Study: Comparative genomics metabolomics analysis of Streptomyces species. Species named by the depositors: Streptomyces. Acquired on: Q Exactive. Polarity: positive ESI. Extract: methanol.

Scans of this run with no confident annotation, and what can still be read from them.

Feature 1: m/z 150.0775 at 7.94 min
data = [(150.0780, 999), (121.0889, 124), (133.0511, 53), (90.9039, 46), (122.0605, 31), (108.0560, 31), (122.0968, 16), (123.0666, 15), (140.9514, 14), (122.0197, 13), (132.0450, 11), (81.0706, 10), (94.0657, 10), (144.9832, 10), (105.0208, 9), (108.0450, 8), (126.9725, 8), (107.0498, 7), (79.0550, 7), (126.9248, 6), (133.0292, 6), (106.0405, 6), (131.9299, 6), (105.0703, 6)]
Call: C6H8N5+; most likely C6H7N5 as [M+H]+. No structure assigned.

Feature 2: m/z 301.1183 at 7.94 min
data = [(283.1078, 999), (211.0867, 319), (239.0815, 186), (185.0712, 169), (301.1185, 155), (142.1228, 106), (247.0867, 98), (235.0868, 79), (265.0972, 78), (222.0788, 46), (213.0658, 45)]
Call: [M+H]+ of C16H16N2O4; best candidate, uncertain: 3,4,5-trihydroxy-1-(9H-pyrido[3,4-b]indol-1-yl)pentan-1-one, O=C(CC(O)C(O)CO)c1nccc2c1[nH]c1ccccc12.
Possible structures for C16H16N2O4 [M+H]+ (probability): 3,4,5-trihydroxy-1-(9H-pyrido[3,4-b]indol-1-yl)pentan-1-one, O=C(CC(O)C(O)CO)c1nccc2c1[nH]c1ccccc12 63%; 3,4,5-trihydroxy-2-(9H-pyrido[3,4-b]indol-1-yl)pentanal, O=CC(c1nccc2c1[nH]c1ccccc12)C(O)C(O)CO 3%; something else 34%
Peaks: 185.0712 = C11H9N2O+; 211.0867 = C13H11N2O+ loss of C3H6O3; 213.0658 = C12H9N2O2+ loss of C4H8O2; 235.0868 = C15H11N2O+ loss of CH6O3; 239.0815 = C14H11N2O2+ loss of C2H6O2; 247.0867 = C16H11N2O+ loss of 3 H2O; 265.0972 = C16H13N2O2+ loss of 2 H2O; 283.1078 = C16H15N2O3+ loss of H2O; 301.1185 = C16H17N2O4+ precursor

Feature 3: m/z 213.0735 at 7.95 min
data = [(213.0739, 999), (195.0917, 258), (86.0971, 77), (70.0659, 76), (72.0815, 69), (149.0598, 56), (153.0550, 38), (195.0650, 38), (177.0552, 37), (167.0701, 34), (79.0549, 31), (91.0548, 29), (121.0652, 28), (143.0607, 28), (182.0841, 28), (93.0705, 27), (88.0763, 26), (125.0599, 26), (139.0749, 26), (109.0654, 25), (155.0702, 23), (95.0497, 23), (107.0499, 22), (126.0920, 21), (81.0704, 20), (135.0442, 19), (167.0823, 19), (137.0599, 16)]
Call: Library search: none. No confident formula. By mass alone: 167.0823 C8H11N2O2+, 143.0607 C9H7N2+, 81.0704 C6H9+.

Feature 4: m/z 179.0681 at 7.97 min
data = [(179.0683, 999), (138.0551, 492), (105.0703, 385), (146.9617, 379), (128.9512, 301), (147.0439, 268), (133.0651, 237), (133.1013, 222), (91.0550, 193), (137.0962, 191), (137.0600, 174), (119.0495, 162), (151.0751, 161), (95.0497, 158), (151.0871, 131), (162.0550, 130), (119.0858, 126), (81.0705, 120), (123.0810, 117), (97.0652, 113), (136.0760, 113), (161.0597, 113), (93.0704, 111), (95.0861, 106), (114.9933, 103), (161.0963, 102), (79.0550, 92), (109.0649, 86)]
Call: Tentative composition C8H12NaO3+. The call may need more than this one scan.

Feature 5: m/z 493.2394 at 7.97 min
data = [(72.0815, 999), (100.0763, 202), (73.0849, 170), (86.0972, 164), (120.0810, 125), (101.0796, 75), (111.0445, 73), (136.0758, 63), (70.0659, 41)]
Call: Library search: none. No confident formula. By mass alone: 136.0758 C8H10NO+, 120.0810 C8H10N+, 111.0445 C6H7O2+, 100.0763 C5H10NO+.

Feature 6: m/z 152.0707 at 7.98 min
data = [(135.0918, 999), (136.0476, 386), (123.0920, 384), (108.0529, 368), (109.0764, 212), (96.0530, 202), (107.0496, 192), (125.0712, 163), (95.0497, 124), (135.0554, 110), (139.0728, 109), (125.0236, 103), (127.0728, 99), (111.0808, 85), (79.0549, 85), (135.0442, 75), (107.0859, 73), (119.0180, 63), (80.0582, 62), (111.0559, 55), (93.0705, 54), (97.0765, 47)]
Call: Ion formula C8H10NO2+; adduct and structure open. Much of the strong signal is not assigned to this ion.

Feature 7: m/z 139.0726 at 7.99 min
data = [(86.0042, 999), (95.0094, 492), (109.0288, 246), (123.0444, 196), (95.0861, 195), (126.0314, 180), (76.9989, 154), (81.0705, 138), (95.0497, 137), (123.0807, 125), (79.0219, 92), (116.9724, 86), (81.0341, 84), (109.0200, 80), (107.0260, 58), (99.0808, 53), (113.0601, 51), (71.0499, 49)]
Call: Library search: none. No confident formula. By mass alone: 99.0808 C6H11O+, 95.0497 C6H7O+.

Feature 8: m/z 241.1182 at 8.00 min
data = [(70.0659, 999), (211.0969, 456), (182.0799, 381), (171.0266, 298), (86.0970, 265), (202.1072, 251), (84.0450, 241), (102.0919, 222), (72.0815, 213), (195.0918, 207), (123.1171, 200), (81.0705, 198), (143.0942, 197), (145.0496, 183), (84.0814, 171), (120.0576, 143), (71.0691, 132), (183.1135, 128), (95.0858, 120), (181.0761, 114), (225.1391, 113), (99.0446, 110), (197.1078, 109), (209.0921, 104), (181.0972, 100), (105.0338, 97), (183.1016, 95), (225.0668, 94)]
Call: Tentative composition C11H17N2O4+.
Peaks: 70.0659 = C4H8N+; 72.0815 = C4H10N+; 81.0705 = C6H9+; 84.0450 = C4H6NO+; 84.0814 = C5H10N+; 86.0970 = C5H12N+; 95.0858 = C7H11+; 99.0446 = C5H7O2+; 102.0919 = C5H12NO+; 105.0338 = C7H5O+; 120.0576 = C8H8O+•; 123.1171 = C9H15+; 145.0496 = C6H9O4+ loss of C5H8N2; 181.0972 = C9H13N2O2+ loss of C2H4O2; 183.1016 = C10H15O3+ loss of CH2N2O; 183.1135 = C9H15N2O2+ loss of C2H2O2; 202.1072 = C9H16NO4+ loss of C2HN; 209.0921 = C10H13N2O3+ loss of CH4O

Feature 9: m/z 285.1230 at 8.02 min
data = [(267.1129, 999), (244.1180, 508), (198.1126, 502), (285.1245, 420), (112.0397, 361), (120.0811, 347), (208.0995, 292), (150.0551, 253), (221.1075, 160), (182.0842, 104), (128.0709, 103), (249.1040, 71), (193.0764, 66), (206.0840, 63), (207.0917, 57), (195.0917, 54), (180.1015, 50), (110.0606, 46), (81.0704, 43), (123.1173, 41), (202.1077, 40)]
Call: C16H17N2O3+; most likely C16H16N2O3 as [M+H]+. No structure assigned.
Peaks: 81.0704 = C6H9+; 110.0606 = C6H8NO+; 112.0397 = C5H6NO2+; 120.0811 = C8H10N+; 128.0709 = C6H10NO2+; 150.0551 = C8H8NO2+; 180.1015 = C10H14NO2+; 182.0842 = C12H10N2+•; 193.0764 = C13H9N2+ loss of C3H8O3; 195.0917 = C13H11N2+ loss of C3H6O3; 207.0917 = C14H11N2+ loss of C2H6O3; 208.0995 = C14H12N2+•; 221.1075 = C15H13N2+ loss of CH2O2 + H2O; 267.1129 = C16H15N2O2+ loss of H2O; 285.1245 = C16H17N2O3+ precursor

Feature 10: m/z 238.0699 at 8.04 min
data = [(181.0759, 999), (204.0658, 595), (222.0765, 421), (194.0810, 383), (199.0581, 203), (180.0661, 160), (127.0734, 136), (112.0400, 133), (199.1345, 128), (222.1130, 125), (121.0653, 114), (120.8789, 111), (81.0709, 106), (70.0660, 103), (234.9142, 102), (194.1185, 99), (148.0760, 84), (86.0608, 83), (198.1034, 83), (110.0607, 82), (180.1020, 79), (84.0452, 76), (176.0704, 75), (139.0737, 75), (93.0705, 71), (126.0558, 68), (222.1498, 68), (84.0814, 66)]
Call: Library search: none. No confident formula. Neutral losses: CO2 to 194.0810. By mass alone: 126.0558 C6H8NO2+, 121.0653 C8H9O+, 112.0400 C5H6NO2+, 110.0607 C6H8NO+, 93.0705 C7H9+, 84.0814 C5H10N+.

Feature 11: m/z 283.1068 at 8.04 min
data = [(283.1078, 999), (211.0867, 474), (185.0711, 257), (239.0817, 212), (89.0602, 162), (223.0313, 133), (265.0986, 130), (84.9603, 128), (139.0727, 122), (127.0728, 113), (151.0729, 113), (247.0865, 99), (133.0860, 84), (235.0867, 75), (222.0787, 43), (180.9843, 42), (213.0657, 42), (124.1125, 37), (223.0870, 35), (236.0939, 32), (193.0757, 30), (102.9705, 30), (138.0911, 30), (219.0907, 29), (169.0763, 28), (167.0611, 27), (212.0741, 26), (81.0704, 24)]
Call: Tentative composition C16H15N2O3+. This scan alone may not settle the call.
Peaks: 81.0704 = C6H9+; 167.0611 = C11H7N2+; 169.0763 = C11H9N2+; 185.0711 = C11H9N2O+ loss of C5H6O2; 193.0757 = C13H9N2+ loss of C3H6O3; 211.0867 = C13H11N2O+ loss of C3H4O2; 213.0657 = C12H9N2O2+ loss of C4H6O; 223.0870 = C14H11N2O+ loss of C2H4O2; 235.0867 = C15H11N2O+ loss of CH4O2; 239.0817 = C14H11N2O2+ loss of C2H4O; 247.0865 = C16H11N2O+ loss of 2 H2O; 265.0986 = C16H13N2O2+ loss of H2O; 283.1078 = C16H15N2O3+ precursor

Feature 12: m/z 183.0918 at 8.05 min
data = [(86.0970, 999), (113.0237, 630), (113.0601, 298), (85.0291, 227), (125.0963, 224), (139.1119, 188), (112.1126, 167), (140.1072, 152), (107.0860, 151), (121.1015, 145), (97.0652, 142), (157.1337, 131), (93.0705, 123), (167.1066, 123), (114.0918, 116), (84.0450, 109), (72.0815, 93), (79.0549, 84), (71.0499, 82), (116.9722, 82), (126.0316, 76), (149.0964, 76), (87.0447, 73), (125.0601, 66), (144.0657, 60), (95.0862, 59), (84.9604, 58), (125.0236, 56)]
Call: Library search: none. No confident formula. By mass alone: 93.0705 C7H9+, 86.0970 C5H12N+, 79.0549 C6H7+. Commonly read as 86.0970 (leucine or isoleucine immonium), though other structures fit.

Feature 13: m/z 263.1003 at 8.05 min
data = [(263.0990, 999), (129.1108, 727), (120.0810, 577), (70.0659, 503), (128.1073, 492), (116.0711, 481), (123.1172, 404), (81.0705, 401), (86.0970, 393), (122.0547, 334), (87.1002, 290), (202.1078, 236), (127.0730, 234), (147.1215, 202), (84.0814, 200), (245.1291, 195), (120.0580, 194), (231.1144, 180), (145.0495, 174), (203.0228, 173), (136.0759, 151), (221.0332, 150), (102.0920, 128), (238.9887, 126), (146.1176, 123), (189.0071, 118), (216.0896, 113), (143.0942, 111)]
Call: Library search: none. No confident formula. By mass alone: 136.0759 C8H10NO+, 128.1073 C7H14NO+, 120.0810 C8H10N+, 116.0711 C5H10NO2+, 102.0920 C5H12NO+, 86.0970 C5H12N+, 84.0814 C5H10N+, 81.0705 C6H9+. Commonly read as 136.0759 (tyrosine immonium), 120.0810 (phenylalanine immonium), 86.0970 (leucine or isoleucine immonium), though other structures fit.

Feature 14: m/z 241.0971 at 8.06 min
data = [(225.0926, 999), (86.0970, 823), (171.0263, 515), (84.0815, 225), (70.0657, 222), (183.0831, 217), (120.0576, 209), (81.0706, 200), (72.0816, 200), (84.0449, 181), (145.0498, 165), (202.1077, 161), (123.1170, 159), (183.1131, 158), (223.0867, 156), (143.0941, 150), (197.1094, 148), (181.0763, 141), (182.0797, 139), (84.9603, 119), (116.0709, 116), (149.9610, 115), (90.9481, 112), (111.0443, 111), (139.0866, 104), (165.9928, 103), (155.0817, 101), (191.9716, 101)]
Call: Tentative composition C14H13N2O2+. Much of the strong signal is not assigned to this ion.

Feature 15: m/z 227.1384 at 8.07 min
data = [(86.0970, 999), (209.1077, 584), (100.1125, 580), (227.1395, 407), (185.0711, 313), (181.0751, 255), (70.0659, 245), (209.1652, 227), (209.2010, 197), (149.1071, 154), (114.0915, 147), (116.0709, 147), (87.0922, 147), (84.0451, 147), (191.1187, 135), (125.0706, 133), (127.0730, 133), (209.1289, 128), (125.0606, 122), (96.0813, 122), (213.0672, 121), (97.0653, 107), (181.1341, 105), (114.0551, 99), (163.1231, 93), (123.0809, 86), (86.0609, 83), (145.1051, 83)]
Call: C11H19N2O3+; most likely C11H18N2O3 as [M+H]+. No structure assigned. This scan alone may not settle the call.
Peaks: 70.0659 = C4H8N+; 84.0451 = C4H6NO+; 86.0609 = C4H8NO+; 86.0970 = C5H12N+; 87.0922 = C4H11N2+; 96.0813 = C6H10N+; 97.0653 = C6H9O+; 100.1125 = C6H14N+; 114.0551 = C5H8NO2+; 114.0915 = C6H12NO+; 116.0709 = C5H10NO2+; 123.0809 = C8H11O+; 125.0606 = C7H9O2+; 125.0706 = C6H9N2O+; 149.1071 = C9H13N2+ loss of C2H6O3; 163.1231 = C10H15N2+ loss of CH2O2 + H2O; 181.1341 = C10H17N2O+ loss of CH2O2; 191.1187 = C11H15N2O+ loss of 2 H2O; 209.1289 = C11H17N2O2+ loss of H2O; 227.1395 = C11H19N2O3+ precursor

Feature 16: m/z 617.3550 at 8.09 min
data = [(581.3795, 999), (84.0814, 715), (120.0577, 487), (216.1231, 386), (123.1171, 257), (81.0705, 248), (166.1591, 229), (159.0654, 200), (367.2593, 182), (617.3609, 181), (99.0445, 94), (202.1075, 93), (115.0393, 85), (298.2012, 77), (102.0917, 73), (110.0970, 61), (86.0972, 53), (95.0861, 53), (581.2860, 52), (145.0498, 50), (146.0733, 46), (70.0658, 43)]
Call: Tentative composition C32H49N4O8+. This ion alone may not settle the call.
Peaks: 70.0658 = C4H8N+; 81.0705 = C6H9+; 84.0814 = C5H10N+; 86.0972 = C5H12N+; 95.0861 = C7H11+; 99.0445 = C5H7O2+; 102.0917 = C5H12NO+; 110.0970 = C7H12N+; 115.0393 = C5H7O3+; 120.0577 = C8H8O+•; 123.1171 = C9H15+; 145.0498 = C6H9O4+; 159.0654 = C7H11O4+; 166.1591 = C11H20N+; 202.1075 = C9H16NO4+; 216.1231 = C10H18NO4+; 367.2593 = C20H35N2O4+; 617.3609 = C32H49N4O8+ precursor

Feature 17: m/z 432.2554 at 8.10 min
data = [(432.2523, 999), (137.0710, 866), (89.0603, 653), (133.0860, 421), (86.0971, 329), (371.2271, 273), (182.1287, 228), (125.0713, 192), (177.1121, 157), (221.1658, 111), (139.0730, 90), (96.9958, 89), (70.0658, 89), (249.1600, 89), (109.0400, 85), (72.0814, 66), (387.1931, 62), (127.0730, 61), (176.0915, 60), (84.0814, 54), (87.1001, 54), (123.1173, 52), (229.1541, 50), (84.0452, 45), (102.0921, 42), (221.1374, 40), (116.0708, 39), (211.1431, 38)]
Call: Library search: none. No confident formula. By mass alone: 137.0710 C7H9N2O+, 133.0860 C6H13O3+, 125.0713 C6H9N2O+, 123.1173 C9H15+, 109.0400 C5H5N2O+, 89.0603 C4H9O2+, 86.0971 C5H12N+, 84.0814 C5H10N+, 72.0814 C4H10N+. Commonly read as 133.0860 (polyethylene glycol unit), 89.0603 (polyethylene glycol unit), 86.0971 (leucine or isoleucine immonium), though other structures fit.

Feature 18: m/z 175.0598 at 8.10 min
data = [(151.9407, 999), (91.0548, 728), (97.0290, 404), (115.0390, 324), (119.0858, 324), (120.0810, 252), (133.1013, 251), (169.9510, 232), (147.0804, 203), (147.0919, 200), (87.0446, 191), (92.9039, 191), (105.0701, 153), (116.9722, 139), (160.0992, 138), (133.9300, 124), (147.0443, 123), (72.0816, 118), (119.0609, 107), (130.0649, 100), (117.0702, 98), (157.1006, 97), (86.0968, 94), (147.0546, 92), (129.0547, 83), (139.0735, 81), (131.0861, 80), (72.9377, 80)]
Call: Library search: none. No confident formula. Neutral losses: C2H4O2 to 115.0390. By mass alone: 129.0547 C6H9O3+, 120.0810 C8H10N+, 117.0702 C9H9+, 115.0390 C5H7O3+, 105.0701 C8H9+, 97.0290 C5H5O2+, 91.0548 C7H7+, 87.0446 C4H7O2+. Commonly read as 120.0810 (phenylalanine immonium), 91.0548 (benzyl or tropylium), though other structures fit.

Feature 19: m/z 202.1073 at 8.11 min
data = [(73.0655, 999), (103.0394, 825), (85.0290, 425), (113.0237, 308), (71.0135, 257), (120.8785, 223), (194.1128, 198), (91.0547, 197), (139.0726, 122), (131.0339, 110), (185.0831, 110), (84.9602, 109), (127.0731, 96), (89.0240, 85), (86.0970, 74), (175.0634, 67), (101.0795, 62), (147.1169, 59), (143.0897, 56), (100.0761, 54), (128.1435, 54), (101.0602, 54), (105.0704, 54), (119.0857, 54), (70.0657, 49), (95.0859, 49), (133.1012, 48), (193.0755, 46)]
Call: Tentative composition C9H16NO4+.
Peaks: 71.0135 = C3H3O2+; 73.0655 = C4H9O+; 85.0290 = C4H5O2+; 89.0240 = C3H5O3+; 91.0547 = C7H7+; 95.0859 = C7H11+; 101.0602 = C5H9O2+; 103.0394 = C4H7O3+ loss of C5H9NO; 105.0704 = C8H9+ loss of CH7NO4; 113.0237 = C5H5O3+ loss of C4H11NO; 131.0339 = C5H7O4+ loss of C4H9N
